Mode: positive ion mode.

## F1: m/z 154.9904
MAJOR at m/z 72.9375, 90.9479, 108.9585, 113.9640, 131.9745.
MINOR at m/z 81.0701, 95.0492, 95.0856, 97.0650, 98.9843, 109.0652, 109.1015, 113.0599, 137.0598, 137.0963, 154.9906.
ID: Likely inorganic or metal-containing ion. (p = 0.80). Eluted at 12.7 min.

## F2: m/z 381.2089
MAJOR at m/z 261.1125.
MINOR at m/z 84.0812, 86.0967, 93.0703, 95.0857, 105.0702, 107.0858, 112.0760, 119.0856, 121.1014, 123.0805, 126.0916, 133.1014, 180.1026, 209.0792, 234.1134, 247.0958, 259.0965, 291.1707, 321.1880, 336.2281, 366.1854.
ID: Fragments with one fitting formula: 121.1014 C9H13+, 107.0858 C8H11+, 105.0702 C8H9+, 95.0857 C7H11+, 86.0967 C5H12N+, 84.0812 C5H10N+. Eluted at 12.7 min.

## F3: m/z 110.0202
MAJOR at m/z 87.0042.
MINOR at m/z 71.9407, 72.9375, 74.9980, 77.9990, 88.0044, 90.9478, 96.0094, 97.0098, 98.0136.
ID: Likely magnesium adduct ion: MgC2H4N3O+. (p = 0.92). Eluted at 12.8 min.

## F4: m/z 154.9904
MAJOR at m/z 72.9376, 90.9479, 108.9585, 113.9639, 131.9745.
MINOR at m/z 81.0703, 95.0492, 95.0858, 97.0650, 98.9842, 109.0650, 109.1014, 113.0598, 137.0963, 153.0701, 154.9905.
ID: Likely inorganic or metal-containing ion. (p = 0.80). Eluted at 12.9 min.

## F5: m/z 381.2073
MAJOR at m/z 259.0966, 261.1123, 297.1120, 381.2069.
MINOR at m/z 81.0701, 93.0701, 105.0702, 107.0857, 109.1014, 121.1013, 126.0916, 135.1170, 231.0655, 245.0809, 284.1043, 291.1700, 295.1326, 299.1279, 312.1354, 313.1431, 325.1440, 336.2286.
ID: Tentative composition C24H29O4+. (p = 0.64). Eluted at 12.9 min.
Peaks:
  81.0701: C6H9+
  93.0701: C7H9+
  105.0702: C8H9+
  107.0857: C8H11+
  109.1014: C8H13+
  121.1013: C9H13+
  135.1170: C10H15+
  231.0655: C13H11O4+
  245.0809: C14H13O4+
  259.0966: C15H15O4+
  261.1123: C15H17O4+
  284.1043: C17H16O4+•
  295.1326: C19H19O3+ (loss of C5H10O)
  297.1120: C18H17O4+ (loss of C6H12)
  299.1279: C18H19O4+ (loss of C6H10)
  312.1354: C19H20O4+•
  313.1431: C19H21O4+ (loss of C5H8)
  325.1440: C20H21O4+ (loss of C4H8)
  381.2069: precursor

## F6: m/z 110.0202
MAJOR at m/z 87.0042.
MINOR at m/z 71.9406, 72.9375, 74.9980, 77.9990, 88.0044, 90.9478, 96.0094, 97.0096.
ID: Likely magnesium adduct ion: MgC2H4N3O+. (p = 0.92). Eluted at 13.0 min.

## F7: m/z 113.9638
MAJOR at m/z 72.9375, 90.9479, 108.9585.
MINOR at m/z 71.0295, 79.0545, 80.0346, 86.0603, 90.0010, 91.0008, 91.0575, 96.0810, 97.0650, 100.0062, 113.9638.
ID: Likely iron adduct ion: FeC2H4NO+. (p = 0.97). Eluted at 13.0 min.

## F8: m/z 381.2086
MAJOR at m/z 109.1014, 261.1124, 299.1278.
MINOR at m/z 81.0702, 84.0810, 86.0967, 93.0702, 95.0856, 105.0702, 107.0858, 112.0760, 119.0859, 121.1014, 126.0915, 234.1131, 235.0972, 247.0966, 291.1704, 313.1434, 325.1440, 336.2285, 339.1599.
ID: Fragments with one fitting formula: 121.1014 C9H13+, 119.0859 C9H11+, 109.1014 C8H13+, 107.0858 C8H11+, 105.0702 C8H9+, 95.0856 C7H11+, 93.0702 C7H9+, 86.0967 C5H12N+, 84.0810 C5H10N+, 81.0702 C6H9+. Eluted at 13.0 min.

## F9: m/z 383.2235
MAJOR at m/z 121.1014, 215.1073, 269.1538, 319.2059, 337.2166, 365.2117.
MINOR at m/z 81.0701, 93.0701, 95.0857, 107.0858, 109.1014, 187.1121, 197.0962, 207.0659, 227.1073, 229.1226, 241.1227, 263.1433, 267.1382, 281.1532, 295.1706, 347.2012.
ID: Formula candidates: C24H31O4+ 0.84. Under C24H31O4+: fragments: 365.2117 C24H29O3+, 347.2012 C24H27O2+, 337.2166 C23H29O2+, 319.2059 C23H27O+, 295.1706 C20H23O2+, 281.1532 C19H21O2+, 269.1538 C18H21O2+, 267.1382 C18H19O2+, 263.1433 C19H19O+, 241.1227 C16H17O2+, 229.1226 C15H17O2+, 227.1073 C15H15O2+, 215.1073 C14H15O2+, 207.0659 C11H11O4+, 197.0962 C14H13O+, 187.1121 C13H15O+, 121.1014 C9H13+, 109.1014 C8H13+, 107.0858 C8H11+, 95.0857 C7H11+, 93.0701 C7H9+, 81.0701 C6H9+. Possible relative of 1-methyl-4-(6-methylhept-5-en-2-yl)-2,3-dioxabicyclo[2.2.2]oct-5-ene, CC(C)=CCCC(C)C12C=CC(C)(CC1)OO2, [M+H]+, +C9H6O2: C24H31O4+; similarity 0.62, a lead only. Eluted at 13.0 min.

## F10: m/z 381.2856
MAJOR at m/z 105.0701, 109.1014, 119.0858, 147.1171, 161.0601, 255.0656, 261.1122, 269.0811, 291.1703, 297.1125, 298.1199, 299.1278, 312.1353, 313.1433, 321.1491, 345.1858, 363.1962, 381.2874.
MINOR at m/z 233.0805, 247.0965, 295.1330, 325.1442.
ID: Fragments with one fitting formula: 147.1171 C11H15+, 119.0858 C9H11+, 109.1014 C8H13+, 105.0701 C8H9+. Eluted at 13.1 min.

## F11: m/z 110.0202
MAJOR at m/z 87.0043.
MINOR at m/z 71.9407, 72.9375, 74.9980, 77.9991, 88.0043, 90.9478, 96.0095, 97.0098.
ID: Likely magnesium adduct ion: MgC2H4N3O+. (p = 0.92). Eluted at 13.1 min.

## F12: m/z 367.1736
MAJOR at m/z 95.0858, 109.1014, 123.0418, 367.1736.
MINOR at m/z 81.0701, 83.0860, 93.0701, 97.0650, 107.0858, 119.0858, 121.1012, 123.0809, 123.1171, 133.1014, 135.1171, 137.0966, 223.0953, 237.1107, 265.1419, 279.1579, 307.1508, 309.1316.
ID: Likely formula C17H28O7 ([M+Na]+, ion C17H28NaO7+). (p = 0.75). Eluted at 13.2 min.
Peaks:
  81.0701: C6H9+
  83.0860: C6H11+
  93.0701: C7H9+
  95.0858: C7H11+
  97.0650: C6H9O+
  107.0858: C8H11+
  109.1014: C8H13+
  119.0858: C9H11+
  121.1012: C9H13+
  123.0418: C5H8NaO2+
  123.0809: C8H11O+
  123.1171: C9H15+
  133.1014: C10H13+
  135.1171: C10H15+
  137.0966: C9H13O+
  223.0953: C10H16NaO4+
  237.1107: C11H18NaO4+
  265.1419: C13H22NaO4+
  279.1579: C14H24NaO4+ (loss of C3H4O3)
  307.1508: C15H24NaO5+ (loss of C2H4O2)
  309.1316: C14H22NaO6+ (loss of C3H6O)
  367.1736: precursor

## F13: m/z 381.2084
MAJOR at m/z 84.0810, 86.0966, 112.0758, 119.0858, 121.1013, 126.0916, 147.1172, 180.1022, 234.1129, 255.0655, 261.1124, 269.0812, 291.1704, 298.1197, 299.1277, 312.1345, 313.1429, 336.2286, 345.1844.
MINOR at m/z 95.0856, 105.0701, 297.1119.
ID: Fragments with one fitting formula: 147.1172 C11H15+, 121.1013 C9H13+, 119.0858 C9H11+, 105.0701 C8H9+, 95.0856 C7H11+, 86.0966 C5H12N+, 84.0810 C5H10N+. Eluted at 13.2 min.

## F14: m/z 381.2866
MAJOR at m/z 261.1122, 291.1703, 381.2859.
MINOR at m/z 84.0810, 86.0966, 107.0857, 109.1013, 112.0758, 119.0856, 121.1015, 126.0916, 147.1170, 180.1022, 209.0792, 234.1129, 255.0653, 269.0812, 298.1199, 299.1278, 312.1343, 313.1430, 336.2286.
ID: Mass differences fit C2H7N to 336.2286. Fragments with one fitting formula: 147.1170 C11H15+, 121.1015 C9H13+, 119.0856 C9H11+, 109.1013 C8H13+, 107.0857 C8H11+, 86.0966 C5H12N+, 84.0810 C5H10N+. Eluted at 13.3 min.

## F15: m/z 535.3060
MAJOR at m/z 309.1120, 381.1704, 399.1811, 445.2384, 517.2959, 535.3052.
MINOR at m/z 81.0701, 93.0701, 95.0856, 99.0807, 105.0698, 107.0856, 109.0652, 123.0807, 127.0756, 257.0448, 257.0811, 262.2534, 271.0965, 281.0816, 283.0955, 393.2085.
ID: Tentative composition C33H43O6+. (p = 0.57). Eluted at 13.3 min.
Peaks:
  81.0701: C6H9+
  93.0701: C7H9+
  95.0856: C7H11+
  99.0807: C6H11O+
  105.0698: C8H9+
  107.0856: C8H11+
  109.0652: C7H9O+
  123.0807: C8H11O+
  127.0756: C7H11O2+
  257.0448: C14H9O5+
  257.0811: C15H13O4+
  271.0965: C16H15O4+
  281.0816: C17H13O4+
  283.0955: C17H15O4+
  309.1120: C19H17O4+
  381.1704: C23H25O5+
  393.2085: C25H29O4+
  399.1811: C23H27O6+
  445.2384: C29H33O4+ (loss of C4H10O2)
  517.2959: C33H41O5+ (loss of H2O)
  535.3052: precursor

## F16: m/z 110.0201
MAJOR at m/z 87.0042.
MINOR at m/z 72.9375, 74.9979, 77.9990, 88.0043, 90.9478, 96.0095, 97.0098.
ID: Likely magnesium adduct ion: MgC2H4N3O+. (p = 0.92). Eluted at 13.3 min.

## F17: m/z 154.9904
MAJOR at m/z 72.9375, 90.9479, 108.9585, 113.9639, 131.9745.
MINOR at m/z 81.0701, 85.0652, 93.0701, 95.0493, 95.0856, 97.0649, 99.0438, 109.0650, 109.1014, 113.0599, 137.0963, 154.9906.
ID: Likely inorganic or metal-containing ion. (p = 0.80). Eluted at 13.3 min.

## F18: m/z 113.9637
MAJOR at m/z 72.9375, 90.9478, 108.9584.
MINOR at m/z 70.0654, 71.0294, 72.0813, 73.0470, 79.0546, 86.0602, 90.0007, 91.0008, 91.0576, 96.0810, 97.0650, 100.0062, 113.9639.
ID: Likely iron adduct ion: FeC2H4NO+. (p = 0.97). Eluted at 13.3 min.

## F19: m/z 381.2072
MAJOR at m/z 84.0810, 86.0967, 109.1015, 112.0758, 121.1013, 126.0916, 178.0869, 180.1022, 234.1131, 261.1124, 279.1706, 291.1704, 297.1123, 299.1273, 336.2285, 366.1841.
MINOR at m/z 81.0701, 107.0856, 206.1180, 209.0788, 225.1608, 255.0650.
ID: Fragments with one fitting formula: 121.1013 C9H13+, 109.1015 C8H13+, 107.0856 C8H11+, 86.0967 C5H12N+, 84.0810 C5H10N+, 81.0701 C6H9+. Eluted at 13.3 min.

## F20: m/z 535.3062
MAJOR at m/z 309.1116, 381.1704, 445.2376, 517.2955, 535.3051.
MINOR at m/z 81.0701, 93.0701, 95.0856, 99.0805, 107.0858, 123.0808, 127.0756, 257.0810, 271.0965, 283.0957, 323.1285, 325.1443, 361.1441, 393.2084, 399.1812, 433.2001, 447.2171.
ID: Tentative composition C33H43O6+. (p = 0.57). Eluted at 13.4 min.
Peaks:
  81.0701: C6H9+
  93.0701: C7H9+
  95.0856: C7H11+
  99.0805: C6H11O+
  107.0858: C8H11+
  123.0808: C8H11O+
  127.0756: C7H11O2+
  257.0810: C15H13O4+
  271.0965: C16H15O4+
  283.0957: C17H15O4+
  309.1116: C19H17O4+
  323.1285: C20H19O4+
  325.1443: C20H21O4+
  361.1441: C23H21O4+
  381.1704: C23H25O5+
  393.2084: C25H29O4+
  399.1812: C23H27O6+
  433.2001: C27H29O5+
  445.2376: C29H33O4+ (loss of C4H10O2)
  447.2171: C28H31O5+ (loss of C5H12O)
  517.2955: C33H41O5+ (loss of H2O)
  535.3051: precursor

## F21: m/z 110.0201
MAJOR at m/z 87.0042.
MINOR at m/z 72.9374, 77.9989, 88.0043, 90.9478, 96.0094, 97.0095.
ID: Likely magnesium adduct ion: MgC2H4N3O+. (p = 0.92). Eluted at 13.5 min.

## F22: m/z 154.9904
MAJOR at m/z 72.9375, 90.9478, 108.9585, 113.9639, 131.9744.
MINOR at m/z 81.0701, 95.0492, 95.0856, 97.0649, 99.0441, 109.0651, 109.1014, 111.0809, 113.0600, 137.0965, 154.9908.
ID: Likely inorganic or metal-containing ion. (p = 0.80). Eluted at 13.5 min.

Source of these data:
Organism or sample type: Solanum lycopersicum
MS platform: Q Exactive
Study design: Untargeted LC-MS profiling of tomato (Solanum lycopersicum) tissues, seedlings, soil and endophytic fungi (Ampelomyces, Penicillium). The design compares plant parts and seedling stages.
Extract: moist swab (50% ethanol)
Material: Surface
Method: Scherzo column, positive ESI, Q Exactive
Project: Tomato Endophyte Positive Mode
